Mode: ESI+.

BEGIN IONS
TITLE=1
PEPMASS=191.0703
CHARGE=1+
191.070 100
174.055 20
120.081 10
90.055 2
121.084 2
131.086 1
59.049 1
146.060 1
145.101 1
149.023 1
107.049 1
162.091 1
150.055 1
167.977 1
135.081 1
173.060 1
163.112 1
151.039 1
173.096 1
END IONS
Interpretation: Fragments with one fitting formula: 131.086 C10H11+, 59.049 C3H7O+. Eluted at 4.3 min.

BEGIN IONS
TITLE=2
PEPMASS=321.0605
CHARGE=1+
243.065 100 C14H11O4+ (loss of CH2O4)
261.076 16
231.065 14 C13H11O4+ (loss of C2H2O4)
217.086 7
244.069 7
303.050 6 C15H11O7+ (loss of H2O)
128.107 6
120.081 6
215.070 6 C13H11O3+ (loss of C2H2O5)
277.071 6 C14H13O6+ (loss of CO2)
187.075 5 C12H11O2+ (loss of C3H2O6)
166.086 4
321.060 4 precursor
86.096 4
235.097 4
233.081 2
303.159 2
END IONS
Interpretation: C15H13O8+; most likely C15H12O8 as [M+H]+. No structure assigned. Confidence 0.89. Eluted at 4.2 min.

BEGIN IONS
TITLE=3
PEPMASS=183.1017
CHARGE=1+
183.102 100 precursor
111.044 13 C6H7O2+ (loss of C4H8O)
123.044 12 C7H7O2+ (loss of C3H8O)
165.091 12 C10H13O2+ (loss of H2O)
139.075 11 C8H11O2+ (loss of C2H4O)
125.060 9 C7H9O2+ (loss of C3H6O)
167.070 6 C9H11O3+ (loss of CH4)
55.055 4 C4H7+ (loss of C6H8O3)
123.080 3 C8H11O+ (loss of C2H4O2)
83.049 3 C5H7O+ (loss of C5H8O2)
119.086 3 C9H11+ (loss of CH2O2 + H2O)
93.070 3 C7H9+ (loss of C3H6O3)
95.086 3 C7H11+ (loss of C3H4O3)
95.049 2 C6H7O+ (loss of C4H8O2)
166.085 2
137.096 2 C9H13O+ (loss of CH2O2)
147.081 2 C10H11O+ (loss of 2 H2O)
93.034 2 C6H5O+ (loss of C4H10O2)
97.065 2 C6H9O+ (loss of C4H6O2)
67.054 2 C5H7+ (loss of C5H8O3)
109.101 2 C8H13+ (loss of C2H2O3)
142.050 2
72.081 1
121.065 1 C8H9O+ (loss of C2H6O2)
157.086 1 C8H13O3+ (loss of C2H2)
73.065 1 C4H9O+ (loss of C6H6O2)
81.070 1 C6H9+ (loss of C4H6O3)
100.076 1
END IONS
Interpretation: C10H15O3+; most likely C10H14O3 as [M+H]+. No structure assigned. Confidence 0.86. Eluted at 4.4 min.

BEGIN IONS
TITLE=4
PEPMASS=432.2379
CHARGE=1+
272.081 100
287.200 90 C19H27O2+ (loss of C5H7NO4)
120.066 83 C4H10NO3+
267.174 43 C19H23O+ (loss of C5H11NO5)
432.237 42 precursor
102.055 40 C4H8NO2+
74.060 35 C3H8NO+
414.229 35 C24H32NO5+ (loss of H2O)
269.190 34 C19H25O+ (loss of C5H9NO5)
135.044 27 C8H7O2+
295.169 25 C20H23O2+ (loss of C4H11NO4)
311.139 25
251.179 23 C19H23+ (loss of C5H11NO6)
290.091 23
329.149 21
272.176 20
249.164 18 C19H21+ (loss of C5H13NO6)
195.117 17 C15H15+
254.069 17
159.117 16 C12H15+
213.127 15 C15H17O+
313.180 15 C20H25O3+ (loss of C4H9NO3)
81.070 14 C6H9+
415.172 14
288.204 14
386.051 13
159.092 13
209.132 12 C16H17+
END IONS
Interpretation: Tentative composition C24H34NO6+. Confidence 0.59. Eluted at 3.9 min.

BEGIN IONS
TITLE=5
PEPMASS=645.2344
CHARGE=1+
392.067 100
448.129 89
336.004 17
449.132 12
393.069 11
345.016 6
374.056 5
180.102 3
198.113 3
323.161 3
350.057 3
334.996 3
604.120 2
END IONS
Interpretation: Tentative composition C33H39O13+. What was isolated is the M+2 isotope of that ion. Eluted at 4.3 min.

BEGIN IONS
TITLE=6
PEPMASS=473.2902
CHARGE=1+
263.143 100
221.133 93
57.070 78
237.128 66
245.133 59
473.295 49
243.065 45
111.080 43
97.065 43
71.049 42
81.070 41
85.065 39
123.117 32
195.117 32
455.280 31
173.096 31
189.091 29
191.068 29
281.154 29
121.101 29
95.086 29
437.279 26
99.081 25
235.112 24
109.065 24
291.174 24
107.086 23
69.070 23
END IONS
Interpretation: Precursor loses H2O to 455.280. Formula candidates: C28H41O6+, score 0.94. Under C28H41O6+: fragment formulas: 455.280 C28H39O5+, 281.154 C19H21O2+, 245.133 C19H17+, 243.065 C14H11O4+, 237.128 C17H17O+, 235.112 C17H15O+, 221.133 C17H17+, 195.117 C15H15+, 189.091 C12H13O2+, 173.096 C12H13O+, 123.117 C9H15+, 121.101 C9H13+, 111.080 C7H11O+, 109.065 C7H9O+, 107.086 C8H11+, 99.081 C6H11O+, 97.065 C6H9O+, 95.086 C7H11+, 85.065 C5H9O+, 81.070 C6H9+, 71.049 C4H7O+, 69.070 C5H9+, 57.070 C4H9+. Eluted at 4.4 min.

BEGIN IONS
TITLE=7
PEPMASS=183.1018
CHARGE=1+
183.102 100 precursor
139.075 21 C8H11O2+ (loss of C2H4O)
125.060 15 C7H9O2+ (loss of C3H6O)
123.044 13 C7H7O2+ (loss of C3H8O)
165.091 12 C10H13O2+ (loss of H2O)
111.044 12 C6H7O2+ (loss of C4H8O)
167.070 12 C9H11O3+ (loss of CH4)
72.081 6
166.085 5
100.076 4
55.055 4 C4H7+ (loss of C6H8O3)
83.049 3 C5H7O+ (loss of C5H8O2)
123.080 3 C8H11O+ (loss of C2H4O2)
119.086 3 C9H11+ (loss of CH2O2 + H2O)
157.086 3 C8H13O3+ (loss of C2H2)
93.070 3 C7H9+ (loss of C3H6O3)
95.086 3 C7H11+ (loss of C3H4O3)
97.065 2 C6H9O+ (loss of C4H6O2)
95.049 2 C6H7O+ (loss of C4H8O2)
137.096 2 C9H13O+ (loss of CH2O2)
147.080 2 C10H11O+ (loss of 2 H2O)
142.050 2
121.065 2 C8H9O+ (loss of C2H6O2)
93.034 2 C6H5O+ (loss of C4H10O2)
67.054 2 C5H7+ (loss of C5H8O3)
142.086 2
57.070 2 C4H9+ (loss of C6H6O3)
109.101 1 C8H13+ (loss of C2H2O3)
END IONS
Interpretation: C10H15O3+; most likely C10H14O3 as [M+H]+. No structure assigned. Confidence 0.84. Eluted at 3.9 min.

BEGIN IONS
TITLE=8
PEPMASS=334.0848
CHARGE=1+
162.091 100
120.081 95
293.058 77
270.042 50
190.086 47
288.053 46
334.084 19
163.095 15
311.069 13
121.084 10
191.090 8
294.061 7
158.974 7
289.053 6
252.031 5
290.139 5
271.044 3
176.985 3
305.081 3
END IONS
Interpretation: Fragments with one fitting formula: 120.081 C8H10N+. Often a marker: 120.081 (phenylalanine immonium); isomers are possible. Formula candidates: C15H16N3O4S+, score 0.17. Eluted at 4.3 min.

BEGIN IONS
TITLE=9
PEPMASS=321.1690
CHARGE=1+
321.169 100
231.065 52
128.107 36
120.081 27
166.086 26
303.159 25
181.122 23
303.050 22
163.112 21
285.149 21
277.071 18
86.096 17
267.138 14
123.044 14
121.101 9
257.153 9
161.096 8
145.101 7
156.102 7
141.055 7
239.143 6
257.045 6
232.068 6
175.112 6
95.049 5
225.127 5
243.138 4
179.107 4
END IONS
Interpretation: Precursor loses H2O to 303.159, 2 H2O to 285.149, 3 H2O to 267.138, CH2O2 + H2O to 257.153. Fragments with one fitting formula: 163.112 C11H15O+, 156.102 C8H14NO2+, 145.101 C11H13+, 141.055 C7H9O3+, 128.107 C7H14NO+, 123.044 C7H7O2+, 121.101 C9H13+, 120.081 C8H10N+, 95.049 C6H7O+, 86.096 C5H12N+. Often a marker: 120.081 (phenylalanine immonium), 86.096 (leucine or isoleucine immonium); isomers are possible. Eluted at 4.1 min.

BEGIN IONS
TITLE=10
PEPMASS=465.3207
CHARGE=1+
85.065 100 C5H9O+
465.320 100 precursor
113.060 82 C6H9O2+
269.190 64
429.299 58 C27H41O4+ (loss of 2 H2O)
447.309 56 C27H43O5+ (loss of H2O)
411.289 55 C27H39O3+ (loss of 3 H2O)
251.179 50 C19H23+
393.278 43 C27H37O2+ (loss of H8O4)
287.200 42 C19H27O2+ (loss of C8H18O4)
428.287 42
446.298 41
410.277 37
281.226 33
143.107 32 C8H15O2+
299.236 25
268.178 22
298.225 20
67.054 20 C5H7+
286.189 19
95.086 16 C7H11+
392.266 16
267.174 15
125.096 15 C8H13O+
123.081 14 C8H11O+
375.267 14 C27H35O+ (loss of H10O5)
121.101 14 C9H13+
107.086 14 C8H11+
END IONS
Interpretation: C27H45O6+; most likely C27H44O6 as [M+H]+. No structure assigned. Confidence 0.82. Eluted at 4.5 min.

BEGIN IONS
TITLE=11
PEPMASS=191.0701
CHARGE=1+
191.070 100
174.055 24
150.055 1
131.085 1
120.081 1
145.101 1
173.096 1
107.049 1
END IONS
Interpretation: Tentative composition C11H11O3+. A better scan would help confirm this. Eluted at 4.0 min.

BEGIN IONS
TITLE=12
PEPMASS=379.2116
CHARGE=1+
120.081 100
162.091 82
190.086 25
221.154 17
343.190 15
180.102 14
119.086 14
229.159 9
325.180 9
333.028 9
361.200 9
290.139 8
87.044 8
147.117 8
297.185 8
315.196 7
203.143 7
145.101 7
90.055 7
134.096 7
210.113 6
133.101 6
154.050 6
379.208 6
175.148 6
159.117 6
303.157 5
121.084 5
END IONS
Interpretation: Precursor loses 2 H2O to 343.190. Fragments with one fitting formula: 159.117 C12H15+, 154.050 C7H8NO3+, 147.117 C11H15+, 145.101 C11H13+, 134.096 C9H12N+, 133.101 C10H13+, 120.081 C8H10N+, 119.086 C9H11+, 90.055 C3H8NO2+, 87.044 C4H7O2+. Often a marker: 120.081 (phenylalanine immonium); isomers are possible. Eluted at 4.5 min.

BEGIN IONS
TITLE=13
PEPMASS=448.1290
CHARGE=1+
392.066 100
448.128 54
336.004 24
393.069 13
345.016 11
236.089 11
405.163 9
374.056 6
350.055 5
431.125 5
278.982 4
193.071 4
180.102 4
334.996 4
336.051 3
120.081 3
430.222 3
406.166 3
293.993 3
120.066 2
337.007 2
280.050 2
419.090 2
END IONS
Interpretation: Likely metal adduct ion. Confidence 0.50. Eluted at 3.9 min.

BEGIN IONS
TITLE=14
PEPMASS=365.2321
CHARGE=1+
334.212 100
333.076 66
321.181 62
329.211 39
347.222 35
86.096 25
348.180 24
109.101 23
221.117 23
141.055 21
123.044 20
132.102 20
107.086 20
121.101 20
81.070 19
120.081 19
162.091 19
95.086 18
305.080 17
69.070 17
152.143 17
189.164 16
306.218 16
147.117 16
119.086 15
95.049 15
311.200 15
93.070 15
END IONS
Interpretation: Precursor loses H2O to 347.222, 2 H2O to 329.211, 3 H2O to 311.200. Fragments with one fitting formula: 152.143 C10H18N+, 147.117 C11H15+, 141.055 C7H9O3+, 132.102 C6H14NO2+, 123.044 C7H7O2+, 121.101 C9H13+, 120.081 C8H10N+, 119.086 C9H11+, 109.101 C8H13+, 107.086 C8H11+, 95.086 C7H11+, 95.049 C6H7O+, 93.070 C7H9+, 86.096 C5H12N+, 81.070 C6H9+, 69.070 C5H9+. Often a marker: 120.081 (phenylalanine immonium), 86.096 (leucine or isoleucine immonium); isomers are possible. Eluted at 4.3 min.

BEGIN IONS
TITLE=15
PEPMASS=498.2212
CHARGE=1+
498.221 100 precursor
401.168 25 C19H26N2NaO6+ (loss of C5H7NO)
219.074 15 C9H12N2NaO3+
230.079 12 C11H13NNaO3+
330.131 11 C16H21NNaO5+ (loss of C8H12N2O2)
194.079 8 C8H13NNaO3+
291.132 7 C13H20N2NaO4+
355.163 5 C18H24N2NaO4+ (loss of C6H9NO3)
138.053 4 C5H9NNaO2+
402.171 3
235.069 2 C9H12N2NaO4+
331.134 1
175.084 1
231.082 1
220.077 1
309.142 1
338.169 1
356.166 1
470.225 1
292.136 1
END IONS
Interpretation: Tentative composition C24H33N3NaO7+. Confidence 0.51. Eluted at 4.3 min.

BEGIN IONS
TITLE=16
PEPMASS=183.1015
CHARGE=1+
183.102 100 precursor
139.075 16 C8H11O2+ (loss of C2H4O)
125.060 14 C7H9O2+ (loss of C3H6O)
123.044 13 C7H7O2+ (loss of C3H8O)
111.044 13 C6H7O2+ (loss of C4H8O)
165.091 13 C10H13O2+ (loss of H2O)
167.070 9 C9H11O3+ (loss of CH4)
55.055 5 C4H7+ (loss of C6H8O3)
166.085 4
142.050 4
83.049 4 C5H7O+ (loss of C5H8O2)
72.081 3
123.080 3 C8H11O+ (loss of C2H4O2)
119.085 3 C9H11+ (loss of CH2O2 + H2O)
95.085 3 C7H11+ (loss of C3H4O3)
93.070 3 C7H9+ (loss of C3H6O3)
95.049 3 C6H7O+ (loss of C4H8O2)
97.065 2 C6H9O+ (loss of C4H6O2)
137.096 2 C9H13O+ (loss of CH2O2)
93.034 2 C6H5O+ (loss of C4H10O2)
67.054 2 C5H7+ (loss of C5H8O3)
147.080 2 C10H11O+ (loss of 2 H2O)
100.076 2
121.065 2 C8H9O+ (loss of C2H6O2)
109.101 2 C8H13+ (loss of C2H2O3)
157.086 2 C8H13O3+ (loss of C2H2)
142.086 1
125.024 1 C6H5O3+ (loss of C4H10)
END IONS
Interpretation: C10H15O3+; most likely C10H14O3 as [M+H]+. No structure assigned. Confidence 0.85. Eluted at 4.0 min.

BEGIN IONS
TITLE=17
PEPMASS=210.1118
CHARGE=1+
154.050 100 C7H8NO3+ (loss of C4H8)
210.112 24 precursor
112.039 18 C5H6NO2+ (loss of C6H10O)
150.091 15 C9H12NO+ (loss of C2H4O2)
168.065 15 C8H10NO3+ (loss of C3H6)
182.081 6 C9H12NO3+ (loss of C2H4)
150.055 6 C8H8NO2+ (loss of C3H8O)
164.070 5 C9H10NO2+ (loss of C2H6O)
155.053 5
131.085 3
151.112 3
149.096 3
168.102 3
93.070 2
107.086 2
END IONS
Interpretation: C11H16NO3+; most likely C11H15NO3 as [M+H]+. No structure assigned. Confidence 0.89. Eluted at 4.1 min.

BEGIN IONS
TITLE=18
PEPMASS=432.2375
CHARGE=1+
58.065 100 C3H8N+
160.076 42 C10H10NO+
233.092 33
188.055 31 C7H10NO5+
143.081 31
245.190 30 C17H25O+ (loss of C7H9NO5)
227.179 28 C17H23+
414.229 26
432.241 26 precursor
238.155 24
271.146 23
243.174 23 C17H23O+ (loss of C7H11NO5)
214.119 23
152.034 21 C7H6NO3+
102.055 21 C4H8NO2+
115.087 20
272.081 19
171.149 19
199.145 18
415.238 17
170.045 16 C7H8NO4+
189.127 16 C13H17O+
86.060 14 C4H8NO+
81.070 13 C6H9+
86.096 13 C5H12N+
171.117 12 C13H15+
120.066 12 C4H10NO3+
84.044 12 C4H6NO+
END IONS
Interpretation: Tentative composition C24H34NO6+. A better scan would help confirm this. Confidence 0.79. Eluted at 4.2 min.

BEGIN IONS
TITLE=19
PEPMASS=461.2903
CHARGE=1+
425.268 100 C27H37O4+ (loss of 2 H2O)
461.290 61 precursor
407.258 42 C27H35O3+ (loss of 3 H2O)
443.279 36 C27H39O5+ (loss of H2O)
311.200 19 C21H27O2+ (loss of C6H14O4)
426.272 19
337.216 18
389.247 12 C27H33O2+ (loss of H8O4)
85.065 10 C5H9O+
408.261 8
329.211 8 C21H29O3+ (loss of C6H12O3)
123.080 8 C8H11O+
113.060 7 C6H9O2+
444.283 7
357.206 7 C22H29O4+ (loss of C5H12O2)
156.102 6
265.159 6
293.190 5
121.065 5 C8H9O+
173.096 5 C12H13O+
295.205 5 C21H27O+ (loss of C6H14O5)
381.242 5 C25H33O3+ (loss of C2H8O3)
241.158 5 C17H21O+
135.080 5 C9H11O+
217.159 5 C15H21O+
242.076 5
95.049 4 C6H7O+
161.096 4 C11H13O+
END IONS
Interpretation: C27H41O6+; most likely C27H40O6 as [M+H]+. No structure assigned. Likely class: Steroids and steroid derivatives. Confidence 0.79. Eluted at 4.0 min.

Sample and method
Sample origin: Alternaria
MS platform: Q Exactive
Preparation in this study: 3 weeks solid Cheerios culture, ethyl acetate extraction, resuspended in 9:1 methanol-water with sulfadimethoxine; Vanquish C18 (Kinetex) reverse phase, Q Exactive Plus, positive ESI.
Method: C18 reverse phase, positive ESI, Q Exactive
Extract: ethyl acetate
Time: 3 weeks
Material: fungal culture extract
Dataset: Chemical and Genetic Fungal Diversity
